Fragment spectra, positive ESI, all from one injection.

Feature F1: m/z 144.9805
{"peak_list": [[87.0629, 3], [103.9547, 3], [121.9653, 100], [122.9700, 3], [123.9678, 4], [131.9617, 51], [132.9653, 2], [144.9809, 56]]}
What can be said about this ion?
Reads as inorganic or metal-containing ion. Estimated probability 0.80. It comes off at 8.3 min.

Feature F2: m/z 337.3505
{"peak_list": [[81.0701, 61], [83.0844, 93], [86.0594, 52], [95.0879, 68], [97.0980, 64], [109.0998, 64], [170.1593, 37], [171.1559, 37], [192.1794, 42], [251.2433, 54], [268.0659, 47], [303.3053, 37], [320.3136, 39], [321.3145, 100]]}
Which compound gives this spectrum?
By mass alone: 86.0594 C4H8NO+, 83.0844 C6H11+, 81.0701 C6H9+. No confident formula. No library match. It comes off at 8.7 min.

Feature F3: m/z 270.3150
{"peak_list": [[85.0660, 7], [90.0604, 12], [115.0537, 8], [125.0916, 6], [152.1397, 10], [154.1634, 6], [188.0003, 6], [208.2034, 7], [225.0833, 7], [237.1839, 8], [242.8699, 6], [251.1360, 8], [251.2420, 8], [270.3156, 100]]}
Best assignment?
Tentative composition C18H40N+. It comes off at 8.5 min.

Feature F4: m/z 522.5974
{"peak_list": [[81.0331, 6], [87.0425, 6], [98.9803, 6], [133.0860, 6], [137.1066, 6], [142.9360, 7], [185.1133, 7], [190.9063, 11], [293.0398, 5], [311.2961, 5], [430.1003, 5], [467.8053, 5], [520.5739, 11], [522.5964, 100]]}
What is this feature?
Tentative composition C36H76N+. It comes off at 8.5 min.

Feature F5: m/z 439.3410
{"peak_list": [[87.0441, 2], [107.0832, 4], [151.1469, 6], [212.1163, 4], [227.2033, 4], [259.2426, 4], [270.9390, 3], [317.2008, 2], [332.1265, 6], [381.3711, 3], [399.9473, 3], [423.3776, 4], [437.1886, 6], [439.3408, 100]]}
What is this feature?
Ion formula C24H48NaO5+; adduct and structure open. This ion alone may not settle the call. It comes off at 8.1 min.

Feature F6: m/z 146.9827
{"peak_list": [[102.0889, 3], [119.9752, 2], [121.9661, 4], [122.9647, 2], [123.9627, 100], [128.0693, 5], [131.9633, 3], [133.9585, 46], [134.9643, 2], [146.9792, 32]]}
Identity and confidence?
Reads as inorganic or metal-containing ion. Estimated probability 0.80. It comes off at 8.5 min.

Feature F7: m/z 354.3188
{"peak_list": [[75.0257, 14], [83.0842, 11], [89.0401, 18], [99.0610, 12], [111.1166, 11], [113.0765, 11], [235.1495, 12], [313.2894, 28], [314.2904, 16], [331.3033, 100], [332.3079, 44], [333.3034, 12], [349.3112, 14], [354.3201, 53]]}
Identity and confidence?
By mass alone: 111.1166 C8H15+. No confident formula. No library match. It comes off at 8.2 min.

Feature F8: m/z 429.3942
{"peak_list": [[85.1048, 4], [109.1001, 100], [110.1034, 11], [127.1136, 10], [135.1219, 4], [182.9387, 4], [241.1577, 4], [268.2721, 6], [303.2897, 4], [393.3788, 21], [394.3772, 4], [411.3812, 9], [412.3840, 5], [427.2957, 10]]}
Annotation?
Ion formula C26H53O4+; adduct and structure open. A better scan would help confirm this. Estimated probability 0.91. It comes off at 8.3 min.
Peak assignments: 411.3812: C26H51O3+ (H2O lost); 109.1001: C8H13+

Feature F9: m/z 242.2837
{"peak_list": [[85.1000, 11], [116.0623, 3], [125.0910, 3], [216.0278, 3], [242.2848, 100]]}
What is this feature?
Ion formula C16H36N+; adduct and structure open. It comes off at 8.2 min.

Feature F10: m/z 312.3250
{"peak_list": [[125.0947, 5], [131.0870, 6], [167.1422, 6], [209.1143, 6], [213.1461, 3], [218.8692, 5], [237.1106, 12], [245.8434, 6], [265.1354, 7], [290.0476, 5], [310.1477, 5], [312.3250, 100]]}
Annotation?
Ion formula C20H42NO+; adduct and structure open. A better scan would help confirm this. It comes off at 8.3 min.

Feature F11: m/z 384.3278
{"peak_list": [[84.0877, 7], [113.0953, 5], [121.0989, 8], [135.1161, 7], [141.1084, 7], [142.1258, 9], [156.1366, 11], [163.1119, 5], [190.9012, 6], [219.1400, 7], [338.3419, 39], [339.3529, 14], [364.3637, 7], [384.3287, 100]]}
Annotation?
By mass alone: 163.1119 C11H15O+, 135.1161 C10H15+. No confident formula. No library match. It comes off at 8.3 min.

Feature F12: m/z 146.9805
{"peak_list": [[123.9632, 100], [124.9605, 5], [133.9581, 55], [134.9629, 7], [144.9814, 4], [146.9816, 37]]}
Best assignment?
Reads as inorganic or metal-containing ion. A better scan would help confirm this. Estimated probability 0.70. It comes off at 8.2 min.

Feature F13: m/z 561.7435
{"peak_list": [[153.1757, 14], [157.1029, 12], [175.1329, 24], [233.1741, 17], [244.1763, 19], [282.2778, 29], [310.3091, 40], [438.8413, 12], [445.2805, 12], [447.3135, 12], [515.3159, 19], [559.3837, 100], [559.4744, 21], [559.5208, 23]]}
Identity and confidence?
No confident formula. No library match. It comes off at 8.8 min.

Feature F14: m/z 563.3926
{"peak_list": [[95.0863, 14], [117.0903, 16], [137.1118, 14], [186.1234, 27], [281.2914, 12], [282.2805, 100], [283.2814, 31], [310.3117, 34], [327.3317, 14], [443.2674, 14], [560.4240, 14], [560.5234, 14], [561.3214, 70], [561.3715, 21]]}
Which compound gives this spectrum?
Tentative composition C33H55O7+. A better scan would help confirm this. Much of the strong signal is not assigned to this ion. It comes off at 8.8 min.

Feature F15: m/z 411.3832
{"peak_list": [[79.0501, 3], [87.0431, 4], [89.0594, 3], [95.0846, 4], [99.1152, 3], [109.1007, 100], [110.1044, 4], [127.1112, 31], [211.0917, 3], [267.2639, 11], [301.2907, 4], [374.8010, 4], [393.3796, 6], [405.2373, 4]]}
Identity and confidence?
Tentative composition C26H51O3+. A better scan would help confirm this. Estimated probability 0.84. It comes off at 8.4 min.
Peak assignments: 127.1112: C8H15O+; 109.1007: C8H13+; 87.0431: C4H7O2+

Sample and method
Organism: Homo sapiens
Mass spectrometer: maXis impact HD
Extract: 90% ethanol-water
Method: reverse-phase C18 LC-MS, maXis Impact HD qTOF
Material: stool (fecal swab)
Study: American Gut Phase 1 - Metabolomics
Accession: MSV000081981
